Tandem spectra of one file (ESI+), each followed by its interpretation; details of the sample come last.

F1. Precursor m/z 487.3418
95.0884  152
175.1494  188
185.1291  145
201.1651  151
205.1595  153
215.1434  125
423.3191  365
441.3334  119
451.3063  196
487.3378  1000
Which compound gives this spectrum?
Composition C30H47O5+; not identified further. Eluted at 6.6 min.

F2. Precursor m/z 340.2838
81.0716  181 [C6H9+]
93.0704  139 [C7H9+]
105.0714  141 [C8H9+]
107.0858  171 [C8H11+]
165.1266  133 [C11H17O+ (loss of C9H21NO2)]
193.1503  176
287.2396  214 [C20H31O+ (loss of 2 H2O + NH3)]
305.2461  1000 [C20H33O2+ (loss of H2O + NH3)]
322.2820  372
323.2585  608 [C20H35O3+ (loss of NH3)]
Best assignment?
Ion C20H38NO3+, likely [M+NH4]+ of C20H34O3; structure open. Eluted at 6.3 min.
Candidates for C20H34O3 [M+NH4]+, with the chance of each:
CCCCCCc1ccc(CCCCCCCCCC(=O)O)o1 (in silico): 5%
9-(5-hexyl-3-methylfuran-2-yl)nonanoic acid, CCCCCCc1cc(C)c(CCCCCCCCC(=O)O)o1: 3%
9-(5-heptylfuran-2-yl)nonanoic acid, CCCCCCCc1ccc(CCCCCCCCC(=O)O)o1: 3%
none of these: 89%

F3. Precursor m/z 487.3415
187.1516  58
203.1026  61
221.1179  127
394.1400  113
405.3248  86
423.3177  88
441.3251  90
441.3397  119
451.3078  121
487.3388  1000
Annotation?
Best ion formula, uncertain: C30H47O5+. A better scan would help confirm this. Eluted at 6.5 min.

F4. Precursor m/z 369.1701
74.1006  173
91.0534  263 [C7H7+]
107.0483  298 [C7H7O+]
137.0592  774 [C8H9O2+]
159.0847  190
189.0910  465 [C12H13O2+ (loss of C10H12O3)]
205.1017  108 [C16H13+ (loss of C6H12O5)]
219.1039  1000 [C13H15O3+ (loss of C9H10O2)]
245.1166  118 [C15H17O3+ (loss of C7H8O2)]
369.1732  916 [C22H25O5+ precursor]
What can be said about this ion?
Best ion formula, uncertain: C22H25O5+. Eluted at 6.6 min.
Candidates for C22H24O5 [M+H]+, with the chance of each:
C=C(C)C1Cc2c(cc(OC)c3c2OCC(c2ccc(O)cc2OC)C3)O1: 14%
C=C(C)C1Cc2c(c(C)c(O)c3c2OCC(c2ccc(O)cc2OC)C3)O1: 9%
none of these: 77%

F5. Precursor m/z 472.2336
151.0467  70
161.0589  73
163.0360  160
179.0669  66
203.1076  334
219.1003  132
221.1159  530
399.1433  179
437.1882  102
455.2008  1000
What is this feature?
Ion C26H34NO7+, likely [M+NH4]+ of C26H30O7; structure open. Eluted at 6.5 min.

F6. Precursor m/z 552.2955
107.0496  324 [C7H7O+]
133.0653  314 [C9H9O+]
145.0649  643 [C10H9O+]
163.0756  1000 [C10H11O2+]
177.0896  470 [C11H13O2+]
193.0885  206
277.1187  189
325.1421  245 [C20H21O4+]
517.2709  260
552.2924  549 [C32H42NO7+ precursor]
What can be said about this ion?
Best ion formula, uncertain: C32H42NO7+. Eluted at 6.4 min.

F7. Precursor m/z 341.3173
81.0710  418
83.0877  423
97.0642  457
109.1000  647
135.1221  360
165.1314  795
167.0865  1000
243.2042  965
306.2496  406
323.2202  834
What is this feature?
Best ion formula, uncertain: C20H41N2O2+. Another ion of the same compound would help confirm this. Eluted at 6.3 min.

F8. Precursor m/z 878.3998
69.0359  52
155.0708  184 [C8H11O3+]
241.1082  107 [C12H17O5+]
327.1455  61 [C16H23O7+]
345.1563  40 [C16H25O8+]
413.1834  56 [C20H29O9+]
517.2234  58
603.2624  49 [C28H43O14+]
861.3552  35
878.3976  1000 [C40H64NO20+ precursor]
Annotation?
Ion C40H64NO20+, likely [M+NH4]+ of C40H60O20; structure open. Eluted at 6.3 min.
Candidates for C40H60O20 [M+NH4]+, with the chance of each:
CC1CC(=O)OC(C)CC(=O)OC(C)CC(=O)OC(C)CC(=O)OC(C)CC(=O)OC(C)CC(=O)OC(C)CC(=O)OC(C)CC(=O)OC(C)CC(=O)OC(C)CC(=O)O1 (in silico): 19%
none of these: 81%

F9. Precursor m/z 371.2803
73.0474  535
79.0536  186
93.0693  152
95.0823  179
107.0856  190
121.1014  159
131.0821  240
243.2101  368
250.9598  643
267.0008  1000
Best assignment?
Best ion formula, uncertain: C21H39O5+. Another ion of the same compound would help confirm this. Much of the strong signal is not assigned to this ion. Eluted at 6.4 min.

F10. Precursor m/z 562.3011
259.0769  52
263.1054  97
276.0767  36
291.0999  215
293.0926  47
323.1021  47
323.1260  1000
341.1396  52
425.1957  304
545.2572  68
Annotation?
Best ion formula, uncertain: C30H44NO9+. Much of the strong signal is not assigned to this ion. Eluted at 6.3 min.

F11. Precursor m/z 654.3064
107.0487  52 [C7H7O+]
145.0636  54 [C10H9O+]
147.0790  34
163.0756  291 [C10H11O2+]
177.0914  30 [C11H13O2+]
265.1218  36 [C18H17O2+]
325.1390  40
520.3580  38
637.2475  99
654.3016  1000 [C39H44NO8+ precursor]
Identity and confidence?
Ion C39H44NO8+, likely [M+NH4]+ of C39H40O8; structure open. A better scan would help confirm this. Eluted at 6.4 min.

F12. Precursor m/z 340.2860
89.0603  253
93.0712  185 [C7H9+]
95.0494  281 [C6H7O+]
95.0848  206 [C7H11+]
207.1363  248
305.2410  402
305.2606  268
322.2714  207
323.2561  1000 [C20H35O3+ (loss of NH3)]
323.2713  345
Best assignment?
Best ion formula, uncertain: C20H38NO3+. Eluted at 6.6 min.

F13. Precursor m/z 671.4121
167.1187  113 [C9H15N2O+]
195.1119  221
294.1819  412 [C15H24N3O3+]
379.2734  85
407.2508  148
407.2728  424
478.3400  108
506.3336  734
625.4178  247
653.3948  1000
What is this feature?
Ion C35H55N6O7+, likely [M+H]+ of C35H54N6O7; structure open. A better scan would help confirm this. Eluted at 6.2 min.

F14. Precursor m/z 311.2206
55.0601  123
79.0536  91 [C6H7+]
83.0889  93
91.0528  146 [C7H7+]
95.0845  321 [C7H11+]
111.0400  188
131.0853  204 [C10H11+ (loss of C8H20O4)]
152.1154  94
275.2099  254
293.2110  1000 [C18H29O3+ (loss of H2O)]
Annotation?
Ion C18H31O4+, likely [M+H]+ of C18H30O4; structure open. Eluted at 6.4 min.

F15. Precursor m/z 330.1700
91.0558  317 [C7H7+]
105.0709  857 [C8H9+]
107.0509  632 [C7H7O+]
121.0655  220 [C8H9O+]
133.0641  1000 [C9H9O+ (loss of C10H15NO3)]
147.0800  242 [C10H11O+ (loss of C9H13NO3)]
159.0815  336 [C11H11O+ (loss of C8H13NO3)]
163.0778  645
295.2360  333
330.1740  508 [C19H24NO4+ precursor]
What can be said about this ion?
[M+NH4]+ of C19H20O4; a weak lead is c1cc(OCC2CO2)ccc1Cc1ccc(OCC2CO2)cc1 or something close to it. Class: Benzene and substituted derivatives. Eluted at 6.2 min.
Candidates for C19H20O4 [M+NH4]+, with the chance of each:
c1cc(OCC2CO2)ccc1Cc1ccc(OCC2CO2)cc1: 29%
c1ccc(OCC2CO2)c(Cc2ccccc2OCC2CO2)c1: 12%
c1ccc(OCC2CO2)c(Cc2ccc(OCC3CO3)cc2)c1: 7%
none of these: 52%

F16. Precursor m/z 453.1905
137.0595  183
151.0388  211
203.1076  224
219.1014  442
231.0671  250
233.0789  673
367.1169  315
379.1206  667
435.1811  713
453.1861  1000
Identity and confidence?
Neutral losses: H2O to 435.1811. Candidate ion formulas, none certain: C18H33N2O9S+, score 0.23. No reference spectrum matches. Eluted at 6.4 min.

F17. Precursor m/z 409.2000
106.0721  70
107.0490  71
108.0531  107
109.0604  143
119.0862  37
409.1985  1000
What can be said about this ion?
Composition C23H30NaO5+; not identified further. Another ion of the same compound would help confirm this. Eluted at 6.4 min.

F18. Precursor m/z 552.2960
107.0492  594 [C7H7O+]
121.0660  276 [C8H9O+]
133.0646  967 [C9H9O+]
145.0637  390 [C10H9O+]
147.0786  364
159.0809  205 [C11H11O+]
163.0745  1000 [C10H11O2+]
325.1467  327 [C20H21O4+]
517.2498  175
552.2941  680 [C32H42NO7+ precursor]
Best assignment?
Best ion formula, uncertain: C32H42NO7+. Eluted at 6.5 min.

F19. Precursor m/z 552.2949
107.0492  134 [C7H7O+]
133.0630  104
147.0800  180 [C10H11O+]
163.0764  753 [C10H11O2+]
177.0922  72 [C11H13O2+]
193.0829  168
219.1050  120
235.1324  179 [C14H19O3+]
453.1763  77
511.3384  1000
Identity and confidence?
Best ion formula, uncertain: C32H42NO7+. A better scan would help confirm this. Eluted at 6.3 min.

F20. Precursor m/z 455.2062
161.0592  184 [C10H9O2+]
163.0396  336 [C9H7O3+]
203.1079  500 [C13H15O2+]
219.1026  192 [C13H15O3+]
221.1174  899 [C13H17O3+]
381.1313  186 [C22H21O6+ (loss of C4H10O)]
395.1562  160
399.1415  309 [C22H23O7+ (loss of C4H8)]
437.1966  335 [C26H29O6+ (loss of H2O)]
455.2090  1000 [C26H31O7+ precursor]
What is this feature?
Ion C26H31O7+, likely [M+H]+ of C26H30O7; structure open. Class: Isoflavonoids. Eluted at 6.5 min.

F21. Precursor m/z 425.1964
153.0198  820 [C7H5O4+]
248.0824  270
267.0793  208
276.0764  327
291.1002  270 [C19H15O3+ (loss of C6H14O3)]
323.1314  1000 [C20H19O4+ (loss of C5H10O2)]
333.1086  530
351.1192  391
369.1321  766 [C21H21O6+ (loss of C4H8)]
425.1968  548 [C25H29O6+ precursor]
Annotation?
Best ion formula, uncertain: C25H29O6+. Eluted at 6.6 min.
Candidates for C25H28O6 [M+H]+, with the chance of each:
Sigmoidin A, CC(C)=CCc1cc(C2CC(=O)c3c(O)cc(O)cc3O2)c(CC=C(C)C)c(O)c1O: 31%
none of these: 69%

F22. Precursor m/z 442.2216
105.0748  69
153.0194  151 [C7H5O4+]
159.0446  68 [C10H7O2+]
179.0358  63 [C9H7O4+]
291.0670  69
333.1203  99
351.1206  330
357.1253  77
369.1359  830 [C21H21O6+ (loss of C4H11N)]
425.1961  1000 [C25H29O6+ (loss of NH3)]
Identity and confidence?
Best ion formula, uncertain: C25H32NO6+. Eluted at 6.6 min.

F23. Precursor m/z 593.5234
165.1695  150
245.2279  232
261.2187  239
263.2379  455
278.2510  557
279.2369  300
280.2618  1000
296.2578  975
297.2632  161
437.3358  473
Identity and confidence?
No formula scored well. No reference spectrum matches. Eluted at 6.6 min.

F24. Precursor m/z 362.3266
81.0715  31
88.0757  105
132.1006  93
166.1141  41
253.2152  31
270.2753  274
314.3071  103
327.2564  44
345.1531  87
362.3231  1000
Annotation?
Small ions: 88.0757 C4H10NO+, 81.0715 C6H9+. No formula scored well. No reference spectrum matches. Eluted at 6.6 min.

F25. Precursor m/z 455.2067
163.0396  208 [C9H7O3+]
203.1064  173 [C13H15O2+]
205.0861  224 [C12H13O3+]
221.1176  601 [C13H17O3+]
223.0960  178 [C12H15O4+]
341.1004  189 [C19H17O6+ (loss of C7H14O)]
381.1377  358 [C22H21O6+ (loss of C4H10O)]
399.1451  524 [C22H23O7+ (loss of C4H8)]
437.1958  167 [C26H29O6+ (loss of H2O)]
455.2090  1000 [C26H31O7+ precursor]
Best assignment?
Ion C26H31O7+, likely [M+H]+ of C26H30O7; structure open. Class: Isoflavonoids. Eluted at 6.5 min.

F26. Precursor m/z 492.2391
105.0695  175 [C8H9+]
107.0500  188 [C7H7O+]
121.0650  138 [C8H9O+]
133.0651  462 [C9H9O+]
145.0641  140 [C10H9O+]
159.0809  115 [C11H11O+]
163.0758  347 [C10H11O2+]
189.0914  118 [C12H13O2+]
325.1437  128 [C20H21O4+ (loss of C9H13NO2)]
492.2371  1000 [C29H34NO6+ precursor]
Annotation?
Ion C29H34NO6+, likely [M+NH4]+ of C29H30O6; structure open. Eluted at 6.3 min.
Candidates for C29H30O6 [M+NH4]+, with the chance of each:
c1ccc(OCC2CO2)c(Cc2cccc(Cc3ccccc3OCC3CO3)c2OCC2CO2)c1: 9%
CC(c1ccc(OCC2CO2)cc1)(c1ccc(OCC2CO2)cc1)c1ccc(OCC2CO2)cc1: 6%
c1cc(OCC2CO2)ccc1Cc1ccc(Cc2ccc(OCC3CO3)cc2)c(OCC2CO2)c1: 4%
none of these: 81%

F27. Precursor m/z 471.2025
163.0387  232 [C9H7O3+]
177.0899  123 [C11H13O2+]
205.1610  100 [C14H21O+]
219.1012  1000 [C13H15O3+]
395.1475  192 [C23H23O6+ (loss of C3H8O2)]
397.1299  407 [C22H21O7+ (loss of C4H10O)]
407.3381  78
411.1805  235 [C24H27O6+ (loss of C2H4O2)]
425.3420  120
453.1896  558 [C26H29O7+ (loss of H2O)]
Which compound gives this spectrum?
Ion C26H31O8+, likely [M+H]+ of C26H30O8; structure open. Class: Isoflavonoids. Eluted at 6.3 min.

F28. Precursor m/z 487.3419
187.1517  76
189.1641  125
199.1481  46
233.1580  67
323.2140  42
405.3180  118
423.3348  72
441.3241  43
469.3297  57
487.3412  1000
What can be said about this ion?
Composition C30H47O5+; not identified further. Eluted at 6.6 min.

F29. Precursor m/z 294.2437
67.0551  815 [C5H7+]
79.0544  945 [C6H7+]
81.0684  860 [C6H9+]
91.0539  988 [C7H7+]
93.0690  1000 [C7H9+]
95.0848  812 [C7H11+ (loss of C11H21NO2)]
121.0998  750
133.1005  677 [C10H13+ (loss of C8H19NO2)]
221.1127  610
277.2150  636 [C18H29O2+ (loss of NH3)]
Annotation?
Composition C18H32NO2+; not identified further. A better scan would help confirm this. Eluted at 6.3 min.

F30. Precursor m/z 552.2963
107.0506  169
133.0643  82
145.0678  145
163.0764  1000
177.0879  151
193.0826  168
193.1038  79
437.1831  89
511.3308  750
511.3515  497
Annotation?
Best ion formula, uncertain: C32H42NO7+. A better scan would help confirm this. Much of the strong signal is not assigned to this ion. Eluted at 6.3 min.

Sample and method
Source given for the study: unidentified soil organisms
Instrument: TripleTOF 5600
Study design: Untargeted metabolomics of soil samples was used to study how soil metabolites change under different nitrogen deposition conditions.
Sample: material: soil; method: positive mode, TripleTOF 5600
Title: Nitrogen deposition soil samples
Keywords: untargeted soil metabolomics
